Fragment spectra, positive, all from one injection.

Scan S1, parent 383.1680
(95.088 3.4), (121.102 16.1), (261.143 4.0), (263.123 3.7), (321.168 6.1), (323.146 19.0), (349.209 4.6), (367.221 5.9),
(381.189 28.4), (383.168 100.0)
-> Ion formula probably C17H28NaO8+. Retention 277 s.

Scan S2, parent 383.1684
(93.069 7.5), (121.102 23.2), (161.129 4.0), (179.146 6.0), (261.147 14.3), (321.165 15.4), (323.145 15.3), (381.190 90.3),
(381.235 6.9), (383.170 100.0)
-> Ion formula probably C17H28NaO8+. This scan alone may not settle the call. Retention 278 s.

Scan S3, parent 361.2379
(145.103 10.1), (173.132 9.3) <C13H17+>, (279.209 9.7), (297.223 52.9) <C21H29O+ (CH2O2 + H2O lost)>, (315.235 35.3), (316.236 9.1), (343.228 100.0) <C22H31O3+ (H2O lost)>, (344.229 26.0),
(345.239 11.9), (361.240 32.7) <C22H33O4+ precursor>
-> Composition C22H33O4+; not identified further. This scan alone may not settle the call. Confidence 0.92. Retention 280 s.

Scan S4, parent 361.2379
(173.130 8.7), (239.180 8.4) <C18H23+>, (279.214 19.8), (297.221 51.7), (298.225 10.2), (315.232 51.3) <C21H31O2+ (CH2O2 lost)>, (316.235 14.6), (343.228 100.0) <C22H31O3+ (H2O lost)>,
(344.229 28.8), (361.238 22.9) <C22H33O4+ precursor>
-> Composition C22H33O4+; not identified further. This scan alone may not settle the call. Confidence 0.92. Retention 281 s.

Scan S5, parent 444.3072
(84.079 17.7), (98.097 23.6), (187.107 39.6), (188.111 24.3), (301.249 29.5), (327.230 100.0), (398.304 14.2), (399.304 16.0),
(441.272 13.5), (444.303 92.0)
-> By mass alone: 98.097 C6H12N+. Retention 281 s.

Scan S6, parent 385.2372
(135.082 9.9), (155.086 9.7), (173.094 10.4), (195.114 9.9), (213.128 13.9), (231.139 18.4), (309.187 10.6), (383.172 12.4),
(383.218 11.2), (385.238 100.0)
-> Likely formula C24H32O4 ([M+H]+, ion C24H33O4+). Retention 282 s.

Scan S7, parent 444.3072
(84.082 18.8), (98.097 28.7) <C6H12N+>, (143.118 18.4) <C7H15N2O+>, (161.128 20.2) <C7H17N2O2+>, (187.108 41.8) <C8H15N2O3+>, (255.244 25.9) <C15H31N2O+>, (301.248 43.6) <C16H33N2O3+>, (327.228 100.0) <C17H31N2O4+>,
(426.294 36.6), (444.309 99.0) <C22H42N3O6+ precursor>
-> Ion formula probably C22H42N3O6+. Confidence 0.53. Retention 283 s.

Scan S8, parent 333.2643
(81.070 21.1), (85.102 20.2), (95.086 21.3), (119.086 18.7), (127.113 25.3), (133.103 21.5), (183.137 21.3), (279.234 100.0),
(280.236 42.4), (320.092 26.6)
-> Composition C18H37O5+; not identified further. This scan alone may not settle the call. Retention 287 s.

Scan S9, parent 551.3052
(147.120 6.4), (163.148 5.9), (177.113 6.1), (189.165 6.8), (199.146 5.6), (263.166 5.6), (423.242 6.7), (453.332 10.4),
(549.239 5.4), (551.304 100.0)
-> Composition C30H47O7S+; not identified further. This scan alone may not settle the call. Retention 288 s.

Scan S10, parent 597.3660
(87.043 4.6), (126.094 3.6), (133.087 3.4), (133.101 4.3) <C10H13+>, (180.102 100.0) <C10H14NO2+>, (181.106 15.1), (221.139 4.3), (305.185 39.6),
(306.188 14.8), (597.358 13.5)
-> [M+H]+ of C33H48N4O6; best candidate, uncertain: Stercobilinogen, CCC1C(=O)NC(Cc2[nH]c(Cc3[nH]c(CC4NC(=O)C(C)C4CC)c(C)c3CCC(=O)O)c(CCC(=O)O)c2C)C1C. Class: Tetrapyrroles and derivatives. Confidence 0.69. Retention 289 s.
Structure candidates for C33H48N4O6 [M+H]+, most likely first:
- Stercobilinogen, CCC1C(=O)NC(Cc2[nH]c(Cc3[nH]c(CC4NC(=O)C(C)C4CC)c(C)c3CCC(=O)O)c(CCC(=O)O)c2C)C1C: 69%
- other: 31%

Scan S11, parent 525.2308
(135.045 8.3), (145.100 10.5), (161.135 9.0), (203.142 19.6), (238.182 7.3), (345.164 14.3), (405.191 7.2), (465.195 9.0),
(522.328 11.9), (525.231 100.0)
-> Ion formula probably C24H38NaO11+. This scan alone may not settle the call. Retention 289 s.

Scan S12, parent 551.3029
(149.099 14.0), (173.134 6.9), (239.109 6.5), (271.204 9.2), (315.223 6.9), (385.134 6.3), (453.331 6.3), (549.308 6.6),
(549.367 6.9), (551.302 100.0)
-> Composition C30H47O7S+; not identified further. This scan alone may not settle the call. Retention 290 s.

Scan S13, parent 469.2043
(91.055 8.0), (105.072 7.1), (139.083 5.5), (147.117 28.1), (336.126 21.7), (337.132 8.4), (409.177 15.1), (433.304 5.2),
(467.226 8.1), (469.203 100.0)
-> Ion formula probably C21H34NaO10+. This scan alone may not settle the call. Retention 291 s.

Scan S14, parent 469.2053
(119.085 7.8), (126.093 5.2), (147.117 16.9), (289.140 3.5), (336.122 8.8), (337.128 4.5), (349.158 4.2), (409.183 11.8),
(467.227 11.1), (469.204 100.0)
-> Composition C21H34NaO10+; not identified further. This scan alone may not settle the call. Retention 292 s.

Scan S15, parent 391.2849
(215.180 20.0) <C16H23+>, (309.259 25.7) <C23H33+ (CH6O4 lost)>, (327.267 52.2), (337.255 22.7), (355.264 98.4) <C24H35O2+ (2 H2O lost)>, (356.271 21.8) <C24H36O2+•>, (373.275 100.0) <C24H37O3+ (H2O lost)>, (374.281 24.1) <C24H38O3+•>,
(389.245 50.9), (391.286 23.8) <C24H39O4+ precursor>
-> [M+H]+ of C24H38O4; a weak lead is 12-Ketolithocholic acid, CC(CCC(=O)O)C1CCC2C3CCC4CC(O)CCC4(C)C3CC(=O)C12C or something close to it. Class: Steroids and steroid derivatives. Confidence 0.53. Retention 293 s.
Structure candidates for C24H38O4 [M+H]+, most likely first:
- 12-Ketolithocholic acid, CC(CCC(=O)O)C1CCC2C3CCC4CC(O)CCC4(C)C3CC(=O)C12C: 12%
- 3beta-Hydroxy-11-oxo-5beta-cholan-24-oic Acid, CC(CCC(=O)O)C1CCC2C3CCC4CC(O)CCC4(C)C3C(=O)CC12C: 8%
- CC(CCC(=O)O)C1CCC2C3CCC4CCCCC4(C)C3C(=O)C(O)C12C: 4%
- 3a,7k-chenodeoxy-cholic-acid, CC(CCC(=O)O)C1CCC2C3C(=O)CC4CC(O)CCC4(C)C3CCC12C: 4%
- other: 72%

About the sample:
Source: Homo sapiens
MS platform: maXis impact HD
Preparation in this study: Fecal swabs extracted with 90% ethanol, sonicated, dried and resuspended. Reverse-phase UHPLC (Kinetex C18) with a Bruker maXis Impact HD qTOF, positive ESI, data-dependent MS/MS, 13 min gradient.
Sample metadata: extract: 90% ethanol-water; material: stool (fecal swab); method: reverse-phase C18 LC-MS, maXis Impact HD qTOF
Project: American Gut Phase 1 - Metabolomics
Keywords: human, stool, fecal, metabolome
